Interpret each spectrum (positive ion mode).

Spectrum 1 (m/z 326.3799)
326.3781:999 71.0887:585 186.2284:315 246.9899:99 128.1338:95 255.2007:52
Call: Ion formula probably C22H48N+. Retention time: 29.6 min.

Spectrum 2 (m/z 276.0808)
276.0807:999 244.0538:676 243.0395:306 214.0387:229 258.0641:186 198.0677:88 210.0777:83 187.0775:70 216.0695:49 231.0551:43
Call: Tentatively Collismycin A, COc1cc(-c2ccccn2)nc(C=NO)c1SC (C13H13N3O2S, [M+H]+). Retention time: 30.1 min.

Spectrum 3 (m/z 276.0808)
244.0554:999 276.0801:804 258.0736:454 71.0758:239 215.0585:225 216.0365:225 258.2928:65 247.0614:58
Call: Likely Collismycin A, COc1cc(-c2ccccn2)nc(C=NO)c1SC (C13H13N3O2S, [M+H]+). Retention time: 30.8 min.
Fragment ions: 244.0554 = C12H10N3OS+ loss of CH4O | 276.0801 = C13H14N3O2S+ precursor
Structure candidates for C13H13N3O2S [M+H]+, most likely first: Collismycin A, COc1cc(-c2ccccn2)nc(C=NO)c1SC, p=0.85 | something else, p=0.15

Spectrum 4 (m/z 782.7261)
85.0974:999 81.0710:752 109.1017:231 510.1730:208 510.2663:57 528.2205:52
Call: Ion formula probably C48H96NO6+. Some main peaks are unassigned, so the spectrum may be mixed. Retention time: 31.1 min.

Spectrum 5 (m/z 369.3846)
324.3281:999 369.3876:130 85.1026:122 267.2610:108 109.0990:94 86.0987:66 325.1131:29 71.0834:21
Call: Neutral losses: C2H7N to 324.3281. Low-mass fragments fit 85.1026 C6H13+. Formula candidates: C23H49N2O+ 0.44. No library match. Retention time: 31.9 min.

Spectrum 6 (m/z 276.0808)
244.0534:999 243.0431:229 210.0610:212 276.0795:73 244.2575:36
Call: [M+H]+ of C13H13N3O2S; probably Collismycin A, COc1cc(-c2ccccn2)nc(C=NO)c1SC or a near isomer. Class: Pyridines and derivatives. Retention time: 32.3 min.
Fragment ions: 244.0534 = C12H10N3OS+ loss of CH4O | 276.0795 = C13H14N3O2S+ precursor
Structure candidates for C13H13N3O2S [M+H]+, most likely first: Collismycin A, COc1cc(-c2ccccn2)nc(C=NO)c1SC, p=0.31 | something else, p=0.69

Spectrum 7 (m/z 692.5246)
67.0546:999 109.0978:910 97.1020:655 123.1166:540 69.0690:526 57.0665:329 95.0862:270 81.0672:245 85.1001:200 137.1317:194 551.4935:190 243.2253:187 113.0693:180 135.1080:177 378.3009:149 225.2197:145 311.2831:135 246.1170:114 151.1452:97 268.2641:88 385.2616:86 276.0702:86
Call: Likely the lipid PE 32:0 (C37H74NO8P, [M+H]+). Retention time: 33.8 min.
Fragment ions: 67.0546 = C5H7+ | 69.0690 = C5H9+ | 85.1001 = C6H13+ | 95.0862 = C7H11+ | 97.1020 = C7H13+ | 123.1166 = C9H15+ | 137.1317 = C10H17+ | 225.2197 = C15H29O+ | 268.2641 = C17H34NO+ | 378.3009 = C23H40NO3+

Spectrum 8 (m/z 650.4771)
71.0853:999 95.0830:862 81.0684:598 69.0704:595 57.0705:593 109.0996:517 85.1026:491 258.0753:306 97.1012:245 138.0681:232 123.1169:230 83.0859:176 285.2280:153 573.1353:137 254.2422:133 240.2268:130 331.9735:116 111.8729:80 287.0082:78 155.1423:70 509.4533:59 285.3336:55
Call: Ion C34H69NO8P+, likely [M+H]+ of C34H68NO8P; structure open. Retention time: 33.8 min.
Fragment ions: 57.0705 = C4H9+ | 69.0704 = C5H9+ | 71.0853 = C5H11+ | 81.0684 = C6H9+ | 83.0859 = C6H11+ | 85.1026 = C6H13+ | 97.1012 = C7H13+ | 109.0996 = C8H13+ | 123.1169 = C9H15+ | 155.1423 = C10H19O+ | 509.4533 = C32H61O4+ loss of C2H8NO4P

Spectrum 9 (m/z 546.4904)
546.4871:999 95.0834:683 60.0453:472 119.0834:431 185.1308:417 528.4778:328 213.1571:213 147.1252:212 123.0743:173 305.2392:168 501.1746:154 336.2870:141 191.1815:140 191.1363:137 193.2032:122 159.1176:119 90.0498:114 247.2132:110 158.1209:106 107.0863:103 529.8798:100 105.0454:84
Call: Neutral losses: H2O to 528.4778. Low-mass fragments fit 147.1252 C5H15N4O+, 107.0863 C8H11+, 60.0453 C2H6NO+. Formula: undetermined. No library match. Retention time: 33.9 min.

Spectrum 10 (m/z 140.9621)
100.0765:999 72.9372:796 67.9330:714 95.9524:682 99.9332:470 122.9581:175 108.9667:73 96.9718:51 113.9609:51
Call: Likely inorganic or metal-containing ion. Retention time: 35.5 min.

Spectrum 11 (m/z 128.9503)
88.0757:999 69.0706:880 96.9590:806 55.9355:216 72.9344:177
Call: Ion formula probably C2H3Cl2O2+. Some main peaks are unassigned, so the spectrum may be mixed. Retention time: 36.1 min.

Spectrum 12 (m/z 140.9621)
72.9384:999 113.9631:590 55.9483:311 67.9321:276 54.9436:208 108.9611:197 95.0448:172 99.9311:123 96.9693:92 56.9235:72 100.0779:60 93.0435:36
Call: Likely inorganic or metal-containing ion. Retention time: 36.2 min.

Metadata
Organism or sample type: Nocardia sp.
Acquired on: 6530A Q-TOF LC/MS
Strain: CC227C
Latitude and longitude as deposited: 26.59 N, 102.03 W
Dataset: Mexican Actinobacterial Isolates
Keywords: Streptomyces, Nocardia, Natural products
Repository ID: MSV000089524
